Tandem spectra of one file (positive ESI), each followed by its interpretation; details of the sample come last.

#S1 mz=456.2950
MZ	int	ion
69.0699	596	C5H9+
81.0698	999	C6H9+
83.0855	602	C6H11+
93.0698	622	C7H9+
95.0853	952	C7H11+
99.0803	536	C6H11O+
107.0854	880	C8H11+
109.0647	497	C7H9O+
109.1011	692	C8H13+
111.0803	774	C7H11O+
121.1009	843
123.1165	845	C9H15+
159.1166	584	C12H15+
161.1320	534	C12H17+
189.0906	503	C12H13O2+
191.0679	502
403.2534	559
421.2643	530
-> Tentative composition C24H42NO7+. This ion alone may not settle the call. Estimated probability 0.87. Elutes at 4.8 min.

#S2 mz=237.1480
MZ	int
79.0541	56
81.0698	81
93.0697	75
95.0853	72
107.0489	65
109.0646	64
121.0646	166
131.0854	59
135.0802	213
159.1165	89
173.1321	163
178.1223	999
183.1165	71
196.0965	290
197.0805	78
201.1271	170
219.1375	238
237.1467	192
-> Ion formula C14H21O3+; adduct and structure open. Much of the strong signal is not assigned to this ion. Elutes at 4.8 min.

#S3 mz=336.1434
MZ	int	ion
69.0698	17
81.0697	17
93.0698	14
95.0491	12
95.0854	17
121.0282	999	C7H5O2+
121.1011	15
122.0315	38
162.0547	14
163.1114	18
168.1015	27
177.0886	13
189.0907	28
208.0601	44	C10H10NO4+
238.9713	30
257.0808	16
290.1386	15
294.0602	13
-> Tentative composition C17H22NO6+. Estimated probability 0.90. Elutes at 4.9 min.

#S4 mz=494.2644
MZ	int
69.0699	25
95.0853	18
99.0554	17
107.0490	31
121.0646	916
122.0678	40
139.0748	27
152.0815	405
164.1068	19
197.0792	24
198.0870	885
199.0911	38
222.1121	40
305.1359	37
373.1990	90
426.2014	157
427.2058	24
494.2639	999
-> Ranked ion formulas (unconfirmed): C28H36N3O5+ (92% of fragment height). Neutral losses: C5H8 to 426.2014. Fragments with one fitting formula: 152.0815 C7H10N3O+, 121.0646 C8H9O+. Elutes at 4.9 min.

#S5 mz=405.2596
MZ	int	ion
81.0698	48	C6H9+
83.0854	42	C6H11+
93.0698	40	C7H9+
95.0854	59	C7H11+
107.0854	53	C8H11+
109.1010	39	C8H13+
110.0599	44
111.0803	37	C7H11O+
119.0852	31	C9H11+
121.1009	45
133.1009	35	C10H13+
135.1166	32	C10H15+
147.1164	30	C11H15+
161.1320	31	C12H17+
341.2469	44
359.2571	30
387.2487	48	C22H36NaO4+
405.2613	999	C22H38NaO5+ (precursor)
-> C22H38NaO5+; most likely C22H38O5 as [M+Na]+. No structure assigned. This ion alone may not settle the call. Estimated probability 0.80. Elutes at 5.1 min.

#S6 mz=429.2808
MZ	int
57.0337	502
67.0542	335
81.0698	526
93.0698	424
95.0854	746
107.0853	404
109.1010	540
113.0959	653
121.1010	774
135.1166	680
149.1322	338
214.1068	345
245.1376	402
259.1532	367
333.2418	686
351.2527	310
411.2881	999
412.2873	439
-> Fragments with one fitting formula: 149.1322 C11H17+, 135.1166 C10H15+, 113.0959 C7H13O+, 109.1010 C8H13+, 107.0853 C8H11+, 95.0854 C7H11+, 93.0698 C7H9+, 81.0698 C6H9+, 67.0542 C5H7+, 57.0337 C3H5O+. Elutes at 5.2 min.

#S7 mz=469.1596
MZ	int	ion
121.0646	73	C8H9O+
146.0598	273	C9H8NO+
148.0389	127	C8H6NO2+
160.0755	105	C10H10NO+
162.0547	144	C9H8NO2+
172.0754	167	C11H10NO+
190.0495	85	C10H8NO3+
190.0860	160	C11H12NO2+
194.0446	190	C9H8NO4+
198.0906	64	C13H12NO+
200.0703	213	C12H10NO2+
206.0809	122	C11H12NO3+
218.0808	999	C12H12NO3+
219.0841	70
232.0600	171	C12H10NO4+
240.1014	71	C15H14NO2+
260.0912	108	C14H14NO4+
296.0909	65	C17H14NO4+
-> C24H25N2O8+; most likely C24H24N2O8 as [M+H]+. No structure assigned. Estimated probability 0.76. Elutes at 5.2 min.

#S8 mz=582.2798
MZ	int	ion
70.0651	999	C4H8N+
86.0963	94	C5H12N+
114.0547	37
116.0703	35
175.1074	34
194.1173	109	C11H16NO2+
195.1206	67
212.1277	39
264.1224	29
314.2067	36
342.2013	48	C16H28N3O5+
369.2569	40
411.1903	362	C23H27N2O5+
412.1937	52
439.2917	29
440.2937	80
468.2883	38
553.3779	64
-> C31H40N3O8+; most likely C31H39N3O8 as [M+H]+. No structure assigned. This ion alone may not settle the call. Estimated probability 0.70. Elutes at 5.4 min.

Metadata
Organism or sample type: Alternaria
Instrument: Q Exactive
Study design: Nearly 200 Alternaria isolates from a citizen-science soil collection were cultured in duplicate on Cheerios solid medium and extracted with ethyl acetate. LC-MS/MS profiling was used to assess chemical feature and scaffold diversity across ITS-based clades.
Time: 3 weeks
Method: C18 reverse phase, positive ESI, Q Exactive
Extract: ethyl acetate
Material: fungal culture extract
Project: Chemical and Genetic Fungal Diversity
